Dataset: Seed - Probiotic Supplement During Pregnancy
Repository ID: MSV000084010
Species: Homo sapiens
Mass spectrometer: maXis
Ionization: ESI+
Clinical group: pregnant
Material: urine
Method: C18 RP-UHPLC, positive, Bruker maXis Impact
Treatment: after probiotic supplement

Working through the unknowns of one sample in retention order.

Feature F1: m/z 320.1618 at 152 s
> 318.193 = 27
> 241.107 = 11
> 215.084 = 12 = C12H11N2O2+
> 172.044 = 17
> 157.088 = 40 = C8H13O3+
> 151.078 = 14 = C9H11O2+
> 140.078 = 14
> 139.077 = 100 = C8H11O2+
> 133.064 = 11
> 123.084 = 10
> 111.081 = 18 = C7H11O+
> 93.072 = 14 = C7H9+
> 85.030 = 61 = C4H5O2+
> 83.087 = 13 = C6H11+
Interpretation: Best ion formula, uncertain: C16H22N3O4+. The call may need more than this one scan.
Possible structures for C16H21N3O4 [M+H]+ (probability): Phe-Pro-Gly, NC(Cc1ccccc1)C(=O)N1CCCC1C(=O)NCC(=O)O, p=0.37 | something else, p=0.63

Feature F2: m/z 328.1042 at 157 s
> 326.110 = 20
> 196.111 = 24
> 179.083 = 22
> 166.088 = 13 = C9H12NO2+
> 153.074 = 9
> 152.071 = 100 = C8H10NO2+
> 151.088 = 32
> 137.081 = 20 = C5H13O4+
> 136.076 = 14 = C8H10NO+
> 134.060 = 11 = C8H8NO+
> 123.092 = 18
> 113.025 = 8 = C5H5O3+
> 110.061 = 26 = C6H8NO+
> 85.030 = 19 = C4H5O2+
Interpretation: Likely Acetaminophen glucuronide, CC(=O)Nc1ccc(OC2OC(C(=O)O)C(O)C(O)C2O)cc1 or a close isomer (C14H17NO8, [M+H]+). Likely class: Organooxygen compounds.
Possible structures for C14H17NO8 [M+H]+ (probability): Acetaminophen glucuronide, CC(=O)Nc1ccc(OC2OC(C(=O)O)C(O)C(O)C2O)cc1, p=0.26 | CC(=O)Nc1ccccc1OC1OC(C(=O)O)C(O)C(O)C1O, p=0.04 | something else, p=0.70

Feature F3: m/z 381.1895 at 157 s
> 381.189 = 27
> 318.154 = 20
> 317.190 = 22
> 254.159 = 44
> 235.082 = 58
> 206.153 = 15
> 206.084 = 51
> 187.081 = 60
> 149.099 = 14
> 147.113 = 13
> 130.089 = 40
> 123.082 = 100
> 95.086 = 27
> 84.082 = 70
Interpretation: Small ions: 149.099 C10H13O+, 130.089 C6H12NO2+, 95.086 C7H11+, 84.082 C5H10N+. Commonly read as 84.082 (lysine or pipecolate immonium), though other structures fit. Formula: undetermined. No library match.

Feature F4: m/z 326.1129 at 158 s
> 326.112 = 100 = precursor
> 309.086 = 15 = C15H14N2NaO4+ loss of NH3
> 308.163 = 38
> 281.092 = 19 = C14H14N2NaO3+ loss of CH3NO
> 247.054 = 11
> 218.131 = 13 = C12H16N3O+
> 198.055 = 17
> 182.128 = 11
> 169.059 = 27 = C5H10N2NaO3+
> 152.070 = 11 = C6H11NNaO2+
> 152.032 = 17 = C5H7NNaO3+
> 151.048 = 20 = C5H8N2NaO2+
> 136.077 = 27 = C8H10NO+
> 130.067 = 15 = C9H8N+
Interpretation: Ion formula C15H17N3NaO4+; adduct and structure open. This scan alone may not settle the call.

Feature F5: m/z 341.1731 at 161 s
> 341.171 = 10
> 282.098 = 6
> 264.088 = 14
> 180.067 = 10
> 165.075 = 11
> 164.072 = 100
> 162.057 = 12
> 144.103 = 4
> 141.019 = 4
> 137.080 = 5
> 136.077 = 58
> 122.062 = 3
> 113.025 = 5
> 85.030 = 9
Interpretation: Small ions: 113.025 C5H5O3+, 85.030 C4H5O2+. Ranked ion formulas (unconfirmed): C16H25N2O6+ (score 0.27, explains 83%). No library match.

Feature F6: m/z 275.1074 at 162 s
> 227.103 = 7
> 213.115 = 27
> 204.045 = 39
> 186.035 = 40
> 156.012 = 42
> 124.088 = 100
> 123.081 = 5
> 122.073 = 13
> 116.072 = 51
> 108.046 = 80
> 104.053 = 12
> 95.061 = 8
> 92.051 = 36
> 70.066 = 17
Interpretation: Small ions: 116.072 C5H10NO2+, 95.061 C5H7N2+, 92.051 C6H6N+, 70.066 C4H8N+. Commonly read as 70.066 (proline immonium), though other structures fit. Ranked ion formulas (unconfirmed): C11H19N2O4S+ (score 0.41, explains 98%). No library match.

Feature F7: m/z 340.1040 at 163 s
> 264.087 = 7 = C13H14NO5+ loss of C2H4O3
> 180.066 = 8 = C9H10NO3+
> 165.074 = 10
> 164.072 = 100 = C9H10NO2+
> 163.058 = 6
> 162.056 = 72 = C9H8NO2+
> 150.057 = 26 = C8H8NO2+
> 144.046 = 39 = C9H6NO+
> 141.018 = 4 = C6H5O4+
> 136.077 = 47 = C8H10NO+
> 119.068 = 4
> 118.066 = 44 = C8H8N+
> 113.025 = 7 = C5H5O3+
> 85.029 = 13 = C4H5O2+
Interpretation: C15H18NO8+; most likely C15H17NO8 as [M+H]+. No structure assigned.

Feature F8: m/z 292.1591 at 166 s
> 292.158 = 31 = precursor
> 233.085 = 17 = C10H17O4S+ loss of C3H9N
> 202.109 = 14 = C9H16NO4+ loss of C4H10S
> 148.076 = 8 = C9H10NO+
> 145.051 = 10 = C6H9O4+
> 144.103 = 30 = C7H14NO2+
> 131.054 = 20 = C6H11OS+
> 130.087 = 16 = C6H12NO2+
> 103.059 = 68 = C5H11S+
> 102.094 = 11
> 85.030 = 40 = C4H5O2+
> 84.081 = 7 = C5H10N+
> 77.024 = 11 = C2H5O3+
> 75.028 = 100 = C3H7S+
Interpretation: Best ion formula, uncertain: C13H26NO4S+.

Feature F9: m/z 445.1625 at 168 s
> 445.162 = 100 = precursor
> 427.148 = 3
> 397.148 = 2
> 371.090 = 2 = C13H20N2NaO7S+ loss of C4H10O
> 343.095 = 2 = C12H20N2NaO6S+
> 316.107 = 2
> 315.101 = 14 = C11H20N2NaO5S+
> 301.116 = 3
> 298.072 = 2
> 269.135 = 2
> 267.157 = 3
> 267.122 = 5
> 241.106 = 9
> 107.049 = 4 = C7H7O+
Interpretation: Tentatively CC(C)(CO)C(O)C(=O)NCCC(=O)NCCSC(=O)CC(O)CCC(=O)O (C17H30N2O8S, [M+Na]+). Another ion of the same compound would help confirm this.

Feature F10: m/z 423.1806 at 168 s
> 405.169 = 54 = C17H29N2O7S+ loss of H2O
> 293.118 = 100
> 257.095 = 17
> 249.146 = 36 = C10H21N2O5+
> 215.139 = 19 = C10H19N2O3+
> 205.054 = 36 = C8H13O4S+
> 198.080 = 18 = C6H16NO4S+
> 193.125 = 18 = C12H17O2+
> 175.148 = 30 = C13H19+
> 145.052 = 69 = C6H9O4+
> 133.103 = 29 = C10H13+
> 127.041 = 32 = C6H7O3+
> 115.085 = 20
> 86.061 = 21 = C4H8NO+
Interpretation: Tentatively CC(C)(CO)C(O)C(=O)NCCC(=O)NCCSC(=O)CC(O)CCC(=O)O (C17H30N2O8S, [M+H]+).
Possible structures for C17H30N2O8S [M+H]+ (probability): CC(C)(CO)C(O)C(=O)NCCC(=O)NCCSC(=O)CC(O)CCC(=O)O, p=0.59 | something else, p=0.41

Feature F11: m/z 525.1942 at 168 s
> 394.157 = 13
> 393.153 = 44
> 361.127 = 18
> 333.130 = 9
> 332.128 = 9 = C16H18N3O5+
> 319.129 = 7
> 301.114 = 16
> 300.111 = 100
> 241.105 = 15
> 240.089 = 18
> 230.105 = 10
> 217.092 = 12
> 216.090 = 91
> 204.090 = 10
Interpretation: Tentatively COC(=O)NC(C(=O)OC)C(O)Cc1c(C)nc2n(C)c3c(ncn3C3OC(CO)C(O)C3O)c(=O)n12 (C21H28N6O10, [M+H]+).
Possible structures for C21H28N6O10 [M+H]+ (probability): COC(=O)NC(C(=O)OC)C(O)Cc1c(C)nc2n(C)c3c(ncn3C3OC(CO)C(O)C3O)c(=O)n12, p=0.56 | something else, p=0.44

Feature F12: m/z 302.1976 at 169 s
> 302.198 = 83 = precursor
> 243.124 = 15 = C12H19O5+ loss of C3H9N
> 225.112 = 6
> 170.063 = 10
> 160.096 = 7
> 159.093 = 45
> 144.103 = 30 = C7H14NO2+
> 141.020 = 10 = C6H5O4+
> 132.082 = 13 = C9H10N+
> 127.041 = 10 = C6H7O3+
> 99.082 = 83 = C6H11O+
> 85.030 = 26 = C4H5O2+
> 82.075 = 8
> 81.071 = 100 = C6H9+
Interpretation: C15H28NO5+; most likely C15H27NO5 as [M+H]+. No structure assigned.

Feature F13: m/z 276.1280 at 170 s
> 181.089 = 14 = C7H17O3S+ loss of C5H5NO
> 163.076 = 52 = C10H11O2+
> 145.068 = 11
> 136.085 = 18
> 135.081 = 100 = C9H11O+
> 122.064 = 10
> 121.064 = 26
> 120.082 = 9
> 117.072 = 39
> 108.047 = 13
> 107.084 = 16
> 107.050 = 19 = C7H7O+
> 93.071 = 29 = C7H9+
> 91.055 = 23 = C7H7+
Interpretation: Best ion formula, uncertain: C12H22NO4S+.

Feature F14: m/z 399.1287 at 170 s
> 399.129 = 80 = precursor
> 279.087 = 12
> 225.111 = 100
> 223.062 = 14
> 222.076 = 10 = C9H13NNaO4+
> 221.079 = 11
> 209.156 = 26
> 167.107 = 15 = C10H15O2+
> 153.091 = 12
> 149.098 = 41 = C10H13O+
> 141.019 = 21
> 125.096 = 15
> 121.102 = 9 = C9H13+
> 107.088 = 14 = C8H11+
Interpretation: Ion formula C17H20N4NaO6+; adduct and structure open. This scan alone may not settle the call.

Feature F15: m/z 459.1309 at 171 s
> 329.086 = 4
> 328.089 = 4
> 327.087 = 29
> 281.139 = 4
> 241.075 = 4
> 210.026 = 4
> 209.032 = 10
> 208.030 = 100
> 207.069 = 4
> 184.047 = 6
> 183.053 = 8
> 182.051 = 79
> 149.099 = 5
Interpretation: [M+H]+ of C16H22N6O8S, probably CSc1nc(NC(=O)NC(C(=O)O)C(C)O)c2ncn(C3OC(CO)C(O)C3O)c2n1. Likely class: Purine nucleosides.
Possible structures for C16H22N6O8S [M+H]+ (probability): CSc1nc(NC(=O)NC(C(=O)O)C(C)O)c2ncn(C3OC(CO)C(O)C3O)c2n1, p=0.72 | something else, p=0.28

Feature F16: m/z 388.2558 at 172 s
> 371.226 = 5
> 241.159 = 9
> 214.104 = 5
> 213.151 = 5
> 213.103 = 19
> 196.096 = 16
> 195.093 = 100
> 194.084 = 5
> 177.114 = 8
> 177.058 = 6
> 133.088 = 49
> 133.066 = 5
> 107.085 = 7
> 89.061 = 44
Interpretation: Ion formula C16H38NO9+; adduct and structure open. This scan alone may not settle the call.

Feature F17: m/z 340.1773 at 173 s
> 340.179 = 27 = precursor
> 235.098 = 15 = C13H15O4+
> 211.118 = 8 = C8H19O6+
> 179.072 = 13 = C10H11O3+
> 166.089 = 10 = C9H12NO2+
> 161.061 = 27 = C10H9O2+
> 151.076 = 19 = C9H11O2+
> 144.103 = 13 = C7H14NO2+
> 134.071 = 10
> 133.067 = 100 = C9H9O+
> 120.081 = 7 = C8H10N+
> 119.051 = 15 = C8H7O+
> 105.072 = 62 = C8H9+
> 85.030 = 84 = C4H5O2+
Interpretation: A weak lead: CAR 10:4;O2, C17H25NO6, [M+H]+.

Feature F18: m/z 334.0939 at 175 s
> 288.090 = 12 = C15H14NO5+ loss of CH2O2
> 196.077 = 16 = C13H10NO+
> 188.073 = 14 = C11H10NO2+
> 184.077 = 11 = C12H10NO+
> 172.078 = 13 = C11H10NO+
> 170.062 = 19 = C11H8NO+
> 168.084 = 15
> 158.064 = 9
> 144.085 = 15
> 143.074 = 13
> 133.102 = 10 = C10H13+
> 131.069 = 9
> 130.066 = 100 = C9H8N+
> 122.029 = 9
Interpretation: Best ion formula, uncertain: C16H16NO7+.

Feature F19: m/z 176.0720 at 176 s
> 134.085 = 24
> 133.077 = 47
> 131.070 = 11
> 130.066 = 100 = C9H8N+ loss of CH2O2
> 128.053 = 4
> 120.069 = 12
> 119.062 = 4
> 105.046 = 6
> 104.060 = 4
> 103.056 = 17 = C8H7+ loss of C2H3NO2
> 89.039 = 4
Interpretation: C10H10NO2+; most likely C10H9NO2 as [M+H]+. No structure assigned. This scan alone may not settle the call.

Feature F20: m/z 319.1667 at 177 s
> 319.166 = 8 = precursor
> 260.093 = 3
> 176.072 = 12 = C10H10NO2+
> 144.103 = 5 = C7H14NO2+
> 131.070 = 8
> 130.066 = 100 = C9H8N+
> 85.030 = 26 = C4H5O2+
Interpretation: Tentatively C[N+](C)(C)CC(CC(=O)[O-])OC(=O)Cc1c[nH]c2ccccc12 (C17H22N2O4, [M+H]+).
Possible structures for C17H22N2O4 [M+H]+ (probability): C[N+](C)(C)CC(CC(=O)[O-])OC(=O)Cc1c[nH]c2ccccc12, p=0.64 | something else, p=0.36

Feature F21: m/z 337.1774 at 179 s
> 337.176 = 11 = precursor
> 194.083 = 4
> 185.045 = 3
> 176.072 = 30 = C10H10NO2+
> 149.080 = 12
> 148.077 = 100 = C9H10NO+
> 144.104 = 7 = C7H14NO2+
> 131.069 = 3
> 130.066 = 22 = C9H8N+
> 106.066 = 4 = C7H8N+
> 94.065 = 6 = C6H8N+
> 85.030 = 18 = C4H5O2+
Interpretation: Best ion formula, uncertain: C17H25N2O5+.
Possible structures for C17H24N2O5 [M+H]+ (probability): C[N+](C)(C)CC(CC(=O)[O-])OC(=O)CCC(=O)Nc1ccccc1 (in silico), p=0.14 | something else, p=0.86

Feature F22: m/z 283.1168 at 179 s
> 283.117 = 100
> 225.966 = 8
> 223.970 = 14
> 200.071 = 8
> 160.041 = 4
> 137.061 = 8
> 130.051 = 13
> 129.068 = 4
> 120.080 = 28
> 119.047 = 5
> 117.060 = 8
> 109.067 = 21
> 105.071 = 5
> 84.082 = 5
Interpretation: Small ions: 130.051 C5H8NO3+, 109.067 C7H9O+, 105.071 C8H9+, 84.082 C5H10N+. Commonly read as 84.082 (lysine or pipecolate immonium), though other structures fit. Formula: undetermined. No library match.

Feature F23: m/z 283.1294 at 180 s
> 265.981 = 4
> 225.970 = 14
> 223.971 = 15
> 158.085 = 5
> 154.087 = 8 = C8H12NO2+
> 145.053 = 5
> 143.074 = 12
> 137.061 = 21 = C8H9O2+
> 130.051 = 36 = C5H8NO3+
> 129.067 = 4
> 117.058 = 15
> 110.070 = 9
> 109.066 = 100 = C7H9O+
> 84.046 = 13 = C4H6NO+
Interpretation: C13H19N2O5+; most likely C13H18N2O5 as [M+H]+. No structure assigned. This scan alone may not settle the call.

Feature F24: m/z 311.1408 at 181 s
> 294.114 = 10 = C18H16NO3+ loss of NH3
> 248.107 = 10 = C17H14NO+ loss of CH5NO2
> 235.097 = 12
> 234.093 = 58 = C16H12NO+ loss of C2H7NO2
> 206.099 = 19 = C15H12N+
> 200.072 = 8 = C12H10NO2+
> 188.072 = 59 = C11H10NO2+
> 158.062 = 8 = C10H8NO+
> 154.066 = 9 = C11H8N+
> 146.061 = 34 = C9H8NO+
> 144.082 = 12 = C10H10N+
> 131.069 = 10
> 130.066 = 100 = C9H8N+
> 107.050 = 59 = C7H7O+
Interpretation: [M+H]+ of C18H18N2O3; a weak lead is O=C(O)C(Cc1c[nH]c2ccccc12)NCc1ccc(O)cc1 or something close to it.
Possible structures for C18H18N2O3 [M+H]+ (probability): O=C(O)C(Cc1c[nH]c2ccccc12)NCc1ccc(O)cc1, p=0.28 | O=C(O)C(Cc1c[nH]c2ccccc12)NCc1ccccc1O, p=0.04 | something else, p=0.68

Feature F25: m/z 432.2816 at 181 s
> 292.158 = 16
> 260.129 = 17
> 257.081 = 37
> 255.165 = 12
> 255.070 = 14
> 251.129 = 23
> 177.113 = 42 = C8H17O4+
> 167.109 = 19 = C10H15O2+
> 144.105 = 20
> 135.083 = 13
> 133.087 = 100 = C6H13O3+
> 130.052 = 11
> 89.061 = 91 = C4H9O2+
> 85.030 = 25 = C4H5O2+
Interpretation: Tentatively Nonaethylene glycol, OCCOCCOCCOCCOCCOCCOCCOCCOCCO (C18H38O10, [M+NH4]+). Another ion of the same compound would help confirm this.

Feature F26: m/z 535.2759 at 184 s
> 320.131 = 6
> 319.127 = 37
> 281.139 = 5
> 280.136 = 11
> 279.133 = 100
> 278.073 = 3
> 277.070 = 28
> 262.107 = 10
> 261.123 = 3
> 231.112 = 4
> 169.059 = 6
> 129.054 = 6 = C4H10NaO3+
Interpretation: Best ion formula, uncertain: C24H40N4NaO8+. This scan alone may not settle the call.

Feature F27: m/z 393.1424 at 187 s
> 393.145 = 37 = precursor
> 391.192 = 15
> 316.154 = 21
> 294.170 = 15
> 260.087 = 10
> 259.084 = 100
> 216.080 = 9
> 188.082 = 15
> 163.078 = 9
> 135.082 = 9 = C9H11O+
> 125.097 = 11 = C8H13O+
> 123.046 = 8 = C7H7O2+
> 121.031 = 13
> 102.093 = 10 = C5H12NO+
Interpretation: C17H21N4O7+; most likely C17H20N4O7 as [M+H]+. No structure assigned.
Possible structures for C17H20N4O7 [M+H]+ (probability): Cc1cc2nc3c(=O)[nH]c(=O)nc-3n(CC(O)C(O)C(O)CO)c2cc1CO, p=0.22 | Riboflavol, Cc1cc2nc3c(=O)n(O)c(=O)nc-3n(CC(O)C(O)C(O)CO)c2cc1C, p=0.21 | COc1cc2c(cc1C)nc1c(=O)[nH]c(=O)nc-1n2CC(O)C(O)C(O)CO, p=0.08 | Cc1cc2c(cc1C)[n+]([O-])c1c(=O)[nH]c(=O)nc-1n2CC(O)C(O)C(O)CO, p=0.05 | something else, p=0.44

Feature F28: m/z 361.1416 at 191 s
> 301.121 = 36 = C16H17N2O4+ loss of C2H4O2
> 283.107 = 42
> 274.127 = 24
> 273.125 = 100 = C15H17N2O3+ loss of C3H4O3
> 255.117 = 44 = C15H15N2O2+
> 241.095 = 16
> 227.119 = 23 = C14H15N2O+
> 201.125 = 85
> 200.097 = 35
> 199.124 = 37 = C13H15N2+
> 177.054 = 14
> 167.106 = 17
> 155.120 = 22 = C8H15N2O+
> 86.098 = 41 = C5H12N+
Interpretation: C18H21N2O6+; most likely C18H20N2O6 as [M+H]+. No structure assigned. This scan alone may not settle the call.
Possible structures for C18H20N2O6 [M+H]+ (probability): CC1=C(CCC(=O)O)C(=Cc2[nH]c(C=O)c(C)c2CCC(=O)O)NC1=O (in silico), p=0.07 | Cc1c(-c2[nH]c(C=O)c(CCC(=O)O)c2C)[nH]c(C=O)c1CCC(=O)O (in silico), p=0.03 | Cc1c(C=O)[nH]c(-c2[nH]c(C=O)c(C)c2CCC(=O)O)c1CCC(=O)O (in silico), p=0.03 | something else, p=0.87

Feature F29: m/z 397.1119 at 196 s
> 223.095 = 99 = C10H16NaO4+
> 221.080 = 23 = C10H14NaO4+
> 201.114 = 13 = C10H17O4+
> 183.102 = 23 = C10H15O3+
> 169.124 = 100 = C10H17O2+
> 165.093 = 14 = C10H13O2+
> 151.113 = 14 = C10H15O+
> 141.129 = 68 = C9H17O+
> 141.020 = 15 = C6H5O4+
> 138.101 = 12
> 137.097 = 32 = C9H13O+
> 133.101 = 25 = C10H13+
> 119.086 = 33 = C9H11+
> 109.103 = 20 = C8H13+
Interpretation: C16H22NaO10+; most likely C16H22O10 as [M+Na]+. No structure assigned. This scan alone may not settle the call.
